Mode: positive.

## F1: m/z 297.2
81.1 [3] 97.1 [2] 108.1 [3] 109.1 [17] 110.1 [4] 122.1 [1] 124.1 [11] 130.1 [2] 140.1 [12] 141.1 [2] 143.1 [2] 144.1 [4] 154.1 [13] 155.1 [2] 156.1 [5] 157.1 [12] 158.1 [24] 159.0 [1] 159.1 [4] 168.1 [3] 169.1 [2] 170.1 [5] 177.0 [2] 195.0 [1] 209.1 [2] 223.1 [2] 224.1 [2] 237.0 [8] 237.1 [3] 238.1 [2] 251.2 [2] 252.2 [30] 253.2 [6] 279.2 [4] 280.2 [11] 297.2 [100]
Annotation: Ion formula probably C19H25N2O+. This ion alone may not settle the call. Retention 129 s.

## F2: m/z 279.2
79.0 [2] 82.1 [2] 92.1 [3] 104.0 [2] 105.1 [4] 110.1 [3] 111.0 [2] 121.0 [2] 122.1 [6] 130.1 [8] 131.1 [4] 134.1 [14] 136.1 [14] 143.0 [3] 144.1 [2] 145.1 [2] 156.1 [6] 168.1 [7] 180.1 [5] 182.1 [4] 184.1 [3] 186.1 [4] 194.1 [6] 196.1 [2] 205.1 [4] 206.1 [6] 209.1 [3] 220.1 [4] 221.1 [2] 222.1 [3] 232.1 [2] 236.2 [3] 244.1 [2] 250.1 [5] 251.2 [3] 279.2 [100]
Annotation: Composition C19H23N2+; not identified further. Retention 130 s.

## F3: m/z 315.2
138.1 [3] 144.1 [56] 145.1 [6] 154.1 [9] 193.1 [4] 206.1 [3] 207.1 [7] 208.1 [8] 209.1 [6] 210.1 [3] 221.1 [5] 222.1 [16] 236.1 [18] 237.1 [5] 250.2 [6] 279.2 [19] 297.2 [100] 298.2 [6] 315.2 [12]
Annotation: Likely formula C19H26N2O2 ([M+H]+, ion C19H27N2O2+). Retention 132 s.
Candidates for C19H26N2O2 [M+H]+, with the chance of each: CC(O)C1CN2CCc3c([nH]c4ccccc34)C2CC1CCO 0.07; CC(O)CC1CCC(C)N(CCc2c[nH]c3ccccc23)C1=O 0.04; something else 0.89

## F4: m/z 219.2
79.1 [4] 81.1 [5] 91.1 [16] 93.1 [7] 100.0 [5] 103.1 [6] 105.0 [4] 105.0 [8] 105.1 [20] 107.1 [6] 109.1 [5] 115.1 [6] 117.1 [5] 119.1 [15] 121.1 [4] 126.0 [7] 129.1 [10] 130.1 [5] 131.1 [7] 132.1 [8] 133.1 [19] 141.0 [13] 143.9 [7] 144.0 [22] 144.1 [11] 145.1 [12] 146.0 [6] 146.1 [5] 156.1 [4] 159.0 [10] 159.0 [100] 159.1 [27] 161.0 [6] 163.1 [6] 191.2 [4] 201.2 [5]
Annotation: Ion formula probably C15H23O+. Retention 141 s.

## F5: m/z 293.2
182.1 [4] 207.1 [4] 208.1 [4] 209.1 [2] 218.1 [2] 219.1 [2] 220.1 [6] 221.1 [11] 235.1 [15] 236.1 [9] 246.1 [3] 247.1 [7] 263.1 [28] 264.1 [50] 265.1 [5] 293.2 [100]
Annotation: Ion formula probably C19H21N2O+. Retention 142 s.

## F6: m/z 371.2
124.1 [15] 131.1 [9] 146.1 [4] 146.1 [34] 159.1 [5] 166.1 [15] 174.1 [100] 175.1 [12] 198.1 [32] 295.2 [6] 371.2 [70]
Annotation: Ion formula probably C22H31N2O3+. Retention 145 s.

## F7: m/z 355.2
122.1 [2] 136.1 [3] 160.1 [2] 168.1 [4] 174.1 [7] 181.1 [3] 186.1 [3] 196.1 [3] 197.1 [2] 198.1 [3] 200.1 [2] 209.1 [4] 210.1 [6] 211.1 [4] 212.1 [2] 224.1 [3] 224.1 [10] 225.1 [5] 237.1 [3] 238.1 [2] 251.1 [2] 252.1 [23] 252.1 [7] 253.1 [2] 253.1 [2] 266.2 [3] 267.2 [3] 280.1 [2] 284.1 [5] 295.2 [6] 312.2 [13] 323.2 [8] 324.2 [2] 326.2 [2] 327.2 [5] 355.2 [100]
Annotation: Ion formula probably C21H27N2O3+. A better scan would help confirm this. Retention 154 s.

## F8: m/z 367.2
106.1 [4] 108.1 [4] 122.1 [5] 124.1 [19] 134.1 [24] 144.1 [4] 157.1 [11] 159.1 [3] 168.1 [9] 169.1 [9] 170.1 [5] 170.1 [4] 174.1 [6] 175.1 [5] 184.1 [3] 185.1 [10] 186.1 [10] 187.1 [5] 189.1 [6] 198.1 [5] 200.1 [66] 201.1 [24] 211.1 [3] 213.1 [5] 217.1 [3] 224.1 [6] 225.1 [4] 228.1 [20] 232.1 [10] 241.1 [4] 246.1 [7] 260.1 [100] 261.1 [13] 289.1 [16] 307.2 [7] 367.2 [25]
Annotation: Ion formula probably C22H27N2O3+. Retention 164 s.

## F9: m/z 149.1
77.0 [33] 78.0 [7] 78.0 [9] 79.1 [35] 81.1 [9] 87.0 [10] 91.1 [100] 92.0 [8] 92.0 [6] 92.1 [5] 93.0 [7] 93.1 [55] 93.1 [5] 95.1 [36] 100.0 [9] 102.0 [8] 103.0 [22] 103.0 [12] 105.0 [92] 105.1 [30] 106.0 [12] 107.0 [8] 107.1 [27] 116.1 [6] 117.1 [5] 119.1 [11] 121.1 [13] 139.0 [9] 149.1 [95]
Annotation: Ion formula probably C11H17+. Possibly formed in the source. Retention 193 s.

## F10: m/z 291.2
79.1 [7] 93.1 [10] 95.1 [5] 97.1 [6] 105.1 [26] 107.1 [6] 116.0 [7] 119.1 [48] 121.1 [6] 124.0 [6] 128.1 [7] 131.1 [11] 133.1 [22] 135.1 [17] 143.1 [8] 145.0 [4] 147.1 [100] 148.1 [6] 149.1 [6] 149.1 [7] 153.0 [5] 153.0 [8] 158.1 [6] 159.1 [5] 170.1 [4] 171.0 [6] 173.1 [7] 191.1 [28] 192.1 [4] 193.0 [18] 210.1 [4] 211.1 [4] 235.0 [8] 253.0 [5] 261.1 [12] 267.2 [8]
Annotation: Ion formula probably C18H27O3+. Retention 202 s.

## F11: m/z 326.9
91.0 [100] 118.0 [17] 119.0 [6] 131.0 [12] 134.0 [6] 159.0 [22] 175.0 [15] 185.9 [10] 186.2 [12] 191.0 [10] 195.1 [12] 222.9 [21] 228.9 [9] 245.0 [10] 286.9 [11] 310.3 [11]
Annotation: Probably not a sample metabolite as such: salt cluster ion, C2H6O6Cl2Na4K+. A better scan would help confirm this. Retention 440 s.

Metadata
Mass spectrometer: Maxis II HD Bruker q-TOF
Run type: standard
Study: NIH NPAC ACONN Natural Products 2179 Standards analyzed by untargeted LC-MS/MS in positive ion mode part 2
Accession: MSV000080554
